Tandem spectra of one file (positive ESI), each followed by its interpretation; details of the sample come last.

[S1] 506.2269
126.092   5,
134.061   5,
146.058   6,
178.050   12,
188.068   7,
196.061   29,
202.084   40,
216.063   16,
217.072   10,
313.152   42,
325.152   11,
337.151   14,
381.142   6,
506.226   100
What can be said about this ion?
Ion C26H33N3NaO6+, likely [M+Na]+ of C26H33N3O6; structure open. Retention time: 3.7 min.
Fragment ions: m/z 126.092 C7H12NO+; m/z 134.061 C8H8NO+; m/z 146.058 C7H9NNaO+; m/z 178.050 C9H8NO3+; m/z 188.068 C9H11NNaO2+; m/z 196.061 C9H10NO4+; m/z 202.084 C10H13NNaO2+; m/z 216.063 C10H11NNaO3+; m/z 217.072 C9H13O6+; m/z 313.152 C16H22N2NaO3+; m/z 325.152 C17H22N2NaO3+; m/z 337.151 C15H24NNaO6+•; m/z 381.142 C19H22N2NaO5+; m/z 506.226 C26H33N3NaO6+ (precursor)

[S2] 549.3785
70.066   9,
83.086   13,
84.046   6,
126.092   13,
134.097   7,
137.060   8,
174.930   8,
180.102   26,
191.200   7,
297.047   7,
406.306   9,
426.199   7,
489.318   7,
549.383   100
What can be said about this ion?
Low-mass fragments fit 137.060 C8H9O2+, 134.097 C9H12N+, 126.092 C7H12NO+, 83.086 C6H11+, 70.066 C4H8N+. Retention time: 3.7 min.

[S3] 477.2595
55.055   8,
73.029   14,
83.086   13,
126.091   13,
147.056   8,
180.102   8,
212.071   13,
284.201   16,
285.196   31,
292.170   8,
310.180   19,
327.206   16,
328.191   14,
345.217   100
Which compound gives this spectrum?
Ion C25H37N2O7+, likely [M+H]+ of C25H36N2O7; structure open. Retention time: 3.7 min.
Fragment ions: m/z 55.055 C4H7+; m/z 73.029 C3H5O2+; m/z 83.086 C6H11+; m/z 126.091 C7H12NO+; m/z 147.056 C8H7N2O+; m/z 180.102 C10H14NO2+; m/z 212.071 C13H10NO2+; m/z 284.201 C19H26NO+; m/z 285.196 C18H25N2O+; m/z 310.180 C20H24NO2+; m/z 327.206 C17H29NO5+•; m/z 328.191 C20H26NO3+; m/z 345.217 C20H29N2O3+

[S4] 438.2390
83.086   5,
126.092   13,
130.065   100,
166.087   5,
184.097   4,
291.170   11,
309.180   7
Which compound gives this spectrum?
Ion C25H32N3O4+, likely [M+H]+ of C25H31N3O4; structure open. Retention time: 3.7 min.
Fragment ions: m/z 83.086 C6H11+; m/z 126.092 C7H12NO+; m/z 130.065 C9H8N+; m/z 166.087 C9H12NO2+; m/z 184.097 C9H14NO3+; m/z 291.170 C16H23N2O3+; m/z 309.180 C16H25N2O4+

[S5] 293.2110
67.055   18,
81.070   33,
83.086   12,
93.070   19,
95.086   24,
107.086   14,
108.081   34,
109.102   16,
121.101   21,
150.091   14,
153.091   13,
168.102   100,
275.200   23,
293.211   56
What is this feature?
Composition C18H29O3+; not identified further. Retention time: 3.7 min.
Fragment ions: m/z 67.055 C5H7+; m/z 81.070 C6H9+; m/z 83.086 C6H11+; m/z 93.070 C7H9+; m/z 95.086 C7H11+; m/z 107.086 C8H11+; m/z 109.102 C8H13+; m/z 121.101 C9H13+; m/z 153.091 C9H13O2+; m/z 275.200 C18H27O2+ (H2O lost); m/z 293.211 C18H29O3+ (precursor)

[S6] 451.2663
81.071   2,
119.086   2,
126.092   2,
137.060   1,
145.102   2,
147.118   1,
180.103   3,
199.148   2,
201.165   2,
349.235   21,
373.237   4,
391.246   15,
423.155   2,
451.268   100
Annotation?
Mass differences fit C2H4O2 to 391.246. Low-mass fragments fit 147.118 C11H15+, 145.102 C11H13+, 126.092 C7H12NO+, 119.086 C9H11+. Retention time: 3.8 min.

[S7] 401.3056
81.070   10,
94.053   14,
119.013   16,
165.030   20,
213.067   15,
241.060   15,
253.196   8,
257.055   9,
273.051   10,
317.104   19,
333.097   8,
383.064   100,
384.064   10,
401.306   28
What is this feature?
Best ion formula, uncertain: C26H41O3+. This scan alone may not settle the call. Much of the strong signal is not assigned to this ion. Retention time: 3.8 min.

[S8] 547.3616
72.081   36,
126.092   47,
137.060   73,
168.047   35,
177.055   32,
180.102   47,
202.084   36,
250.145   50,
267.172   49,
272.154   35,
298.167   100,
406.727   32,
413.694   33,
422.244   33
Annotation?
Low-mass fragments fit 126.092 C7H12NO+, 72.081 C4H10N+. Retention time: 3.8 min.

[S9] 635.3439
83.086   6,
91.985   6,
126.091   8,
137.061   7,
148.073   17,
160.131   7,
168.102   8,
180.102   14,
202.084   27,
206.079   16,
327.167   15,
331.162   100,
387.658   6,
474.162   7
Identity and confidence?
Ion C33H48N4NaO7+, likely [M+Na]+ of C33H48N4O7; structure open. This scan alone may not settle the call. Retention time: 3.8 min.
Fragment ions: m/z 83.086 C6H11+; m/z 126.091 C7H12NO+; m/z 137.061 C8H9O2+; m/z 148.073 C7H11NNaO+; m/z 168.102 C9H14NO2+; m/z 180.102 C10H14NO2+; m/z 202.084 C10H13NNaO2+; m/z 206.079 C9H13NNaO3+

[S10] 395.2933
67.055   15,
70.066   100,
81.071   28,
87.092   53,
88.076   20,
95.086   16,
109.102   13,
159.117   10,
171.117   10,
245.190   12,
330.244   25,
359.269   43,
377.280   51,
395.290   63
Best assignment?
Low-mass fragments fit 171.117 C13H15+, 159.117 C12H15+, 109.102 C8H13+, 95.086 C7H11+, 88.076 C4H10NO+, 87.092 C4H11N2+, 81.071 C6H9+. Retention time: 3.9 min.

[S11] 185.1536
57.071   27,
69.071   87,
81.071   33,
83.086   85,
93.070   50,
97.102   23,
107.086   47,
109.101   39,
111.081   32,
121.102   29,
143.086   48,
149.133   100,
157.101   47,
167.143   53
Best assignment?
[M+H]+ of C11H20O2; probably delta-Undecalactone, CCCCCCC1CCCC(=O)O1 or a near isomer. Retention time: 3.9 min.
Fragment ions: m/z 57.071 C4H9+; m/z 69.071 C5H9+; m/z 81.071 C6H9+; m/z 83.086 C6H11+; m/z 93.070 C7H9+ (C4H12O2 lost); m/z 97.102 C7H13+ (C4H8O2 lost); m/z 107.086 C8H11+ (C3H10O2 lost); m/z 109.101 C8H13+ (C3H8O2 lost); m/z 111.081 C7H11O+ (C4H10O lost); m/z 121.102 C9H13+ (C2H8O2 lost); m/z 149.133 C11H17+ (2 H2O lost); m/z 167.143 C11H19O+ (H2O lost)
Structure candidates, most likely first: delta-Undecalactone, CCCCCCC1CCCC(=O)O1 as [M+H]+: 15%; 11-hydroxyundecanoic acid, O=C(O)CCCCCCCCCCO as [M+H-H2O]+: 6%; CCCCCCC1(C)CCC(=O)O1 as [M+H]+: 4%; not listed: 75%

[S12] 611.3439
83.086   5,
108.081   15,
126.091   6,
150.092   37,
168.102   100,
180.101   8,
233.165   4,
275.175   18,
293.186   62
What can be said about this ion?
Best ion formula, uncertain: C33H47N4O7+. Class: Tetrapyrroles and derivatives. This scan alone may not settle the call. Retention time: 3.9 min.
Fragment ions: m/z 83.086 C6H11+; m/z 108.081 C7H10N+; m/z 126.091 C7H12NO+; m/z 150.092 C9H12NO+; m/z 168.102 C9H14NO2+; m/z 180.101 C10H14NO2+; m/z 233.165 C14H21N2O+; m/z 275.175 C16H23N2O2+; m/z 293.186 C16H25N2O3+

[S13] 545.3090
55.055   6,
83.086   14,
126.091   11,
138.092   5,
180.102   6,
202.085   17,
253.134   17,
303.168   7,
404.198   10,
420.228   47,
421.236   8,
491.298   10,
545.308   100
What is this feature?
Low-mass fragments fit 138.092 C8H12NO+, 83.086 C6H11+. Retention time: 4.0 min.

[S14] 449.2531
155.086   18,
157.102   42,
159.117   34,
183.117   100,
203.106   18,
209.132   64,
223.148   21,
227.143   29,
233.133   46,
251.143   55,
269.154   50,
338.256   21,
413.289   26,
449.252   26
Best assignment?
[M+H]+ of C25H36O7; a weak lead is CCC(C)(C)C(=O)OC1CC(C(=O)O)C=C2C=CC(C)C(CCC3CC(O)CC(=O)O3)C21 or something close to it. Retention time: 4.0 min.
Fragment ions: m/z 155.086 C12H11+; m/z 157.102 C12H13+; m/z 159.117 C12H15+; m/z 183.117 C14H15+; m/z 203.106 C13H15O2+; m/z 209.132 C16H17+; m/z 223.148 C17H19+; m/z 227.143 C16H19O+; m/z 233.133 C18H17+; m/z 269.154 C18H21O2+; m/z 449.252 C25H37O7+ (precursor)
Structure candidates for C25H36O7 [M+H]+, most likely first: CCC(C)(C)C(=O)OC1CC(C(=O)O)C=C2C=CC(C)C(CCC3CC(O)CC(=O)O3)C21: 26%; CCC(C)(C)C(=O)OC1(C(=O)O)CC=CC2=CCC(C)C(CCC3CC(O)CC(=O)O3)C21: 5%; not listed: 69%

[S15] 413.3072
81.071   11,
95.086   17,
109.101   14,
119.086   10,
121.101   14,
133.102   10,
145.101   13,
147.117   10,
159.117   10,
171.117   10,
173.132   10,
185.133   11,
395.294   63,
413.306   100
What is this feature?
Low-mass fragments fit 173.132 C13H17+, 171.117 C13H15+, 159.117 C12H15+, 147.117 C11H15+, 145.101 C11H13+, 133.102 C10H13+, 121.101 C9H13+, 119.086 C9H11+, 109.101 C8H13+, 95.086 C7H11+, 81.071 C6H9+. Retention time: 4.0 min.

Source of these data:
Source: Homo sapiens
Acquired on: Q Exactive
Time: visit T3
Material: feces
Clinical group: rheumatoid arthritis
Extract: methanol-water (1:1)
Treatment: anti-inflammatory diet
Method: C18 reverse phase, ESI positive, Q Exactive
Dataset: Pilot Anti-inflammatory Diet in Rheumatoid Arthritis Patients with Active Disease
Tags: rheumatoid arthritis, diet
